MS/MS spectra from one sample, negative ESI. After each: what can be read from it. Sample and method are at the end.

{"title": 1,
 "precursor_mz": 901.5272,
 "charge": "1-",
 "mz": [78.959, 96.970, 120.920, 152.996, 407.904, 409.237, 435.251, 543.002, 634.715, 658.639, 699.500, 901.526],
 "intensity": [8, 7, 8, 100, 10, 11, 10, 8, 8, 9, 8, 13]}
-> Ion formula probably C43H83O15P2-. Class: Glycerophospholipids.
Structure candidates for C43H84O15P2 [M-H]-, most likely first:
- CCCCCCCCC=CCCCCCCCC(=O)OCC(O)COP(=O)(O)OCC(O)COP(=O)(O)OCC(O)COC(=O)CCCCCCCCCCCCCCC (30%)
- none of these (70%)
Assigned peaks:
- m/z 901.526 C43H83O15P2- precursor
- m/z 699.500 C39H72O8P-
- m/z 435.251 C21H40O7P-
- m/z 409.237 C19H38O7P-
- m/z 152.996 C3H6O5P-
- m/z 96.970 H2O4P-
- m/z 78.959 O3P-

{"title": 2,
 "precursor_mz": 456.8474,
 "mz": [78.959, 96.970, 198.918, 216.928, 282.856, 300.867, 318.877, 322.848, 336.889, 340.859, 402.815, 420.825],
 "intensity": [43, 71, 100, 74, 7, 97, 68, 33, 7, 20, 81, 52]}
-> Likely inorganic or metal-containing ion.

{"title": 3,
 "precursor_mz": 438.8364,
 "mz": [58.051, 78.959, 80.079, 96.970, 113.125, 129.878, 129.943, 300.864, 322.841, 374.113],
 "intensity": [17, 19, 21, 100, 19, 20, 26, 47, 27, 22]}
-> Likely inorganic or metal-containing ion.

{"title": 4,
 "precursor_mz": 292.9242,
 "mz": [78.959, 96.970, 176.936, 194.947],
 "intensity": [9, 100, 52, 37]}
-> Likely inorganic or metal-containing ion.

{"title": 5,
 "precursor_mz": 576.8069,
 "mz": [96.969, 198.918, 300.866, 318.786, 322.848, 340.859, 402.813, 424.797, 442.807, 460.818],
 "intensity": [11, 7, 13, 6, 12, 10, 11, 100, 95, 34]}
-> Likely inorganic or metal-containing ion.

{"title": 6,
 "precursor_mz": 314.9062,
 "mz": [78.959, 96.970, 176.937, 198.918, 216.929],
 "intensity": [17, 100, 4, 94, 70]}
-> Likely inorganic or metal-containing ion.

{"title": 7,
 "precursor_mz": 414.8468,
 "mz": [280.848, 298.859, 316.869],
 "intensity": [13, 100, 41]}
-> Likely inorganic or metal-containing ion.

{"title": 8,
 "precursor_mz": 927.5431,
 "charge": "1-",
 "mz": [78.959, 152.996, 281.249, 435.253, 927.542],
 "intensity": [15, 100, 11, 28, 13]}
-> Tentatively CCCCCCCCC=CCCCCCCCC(=O)OCC(O)COP(=O)(O)OCC(O)COP(=O)(O)OCC(O)COC(=O)CCCCCCCC=CCCCCCCCC or a related isomer (C45H86O15P2, [M-H]-).
Structure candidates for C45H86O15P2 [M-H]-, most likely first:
- CCCCCCCCC=CCCCCCCCC(=O)OCC(O)COP(=O)(O)OCC(O)COP(=O)(O)OCC(O)COC(=O)CCCCCCCC=CCCCCCCCC (54%)
- none of these (46%)
Assigned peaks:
- m/z 927.542 C45H85O15P2- precursor
- m/z 281.249 C18H33O2-
- m/z 152.996 C3H6O5P-
- m/z 78.959 O3P-

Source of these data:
Organism: Homo sapiens
Mass spectrometer: Thermo Q Exactive Orbitrap
Preparation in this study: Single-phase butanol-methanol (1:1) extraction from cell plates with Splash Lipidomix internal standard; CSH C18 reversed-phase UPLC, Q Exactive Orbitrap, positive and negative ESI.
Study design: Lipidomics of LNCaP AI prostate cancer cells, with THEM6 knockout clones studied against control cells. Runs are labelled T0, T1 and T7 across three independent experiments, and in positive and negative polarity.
Run details: strain: LNCaP AI; extract: butanol-methanol (1:1); material: LNCaP AI cells; method: negative polarity, reversed-phase C18
Data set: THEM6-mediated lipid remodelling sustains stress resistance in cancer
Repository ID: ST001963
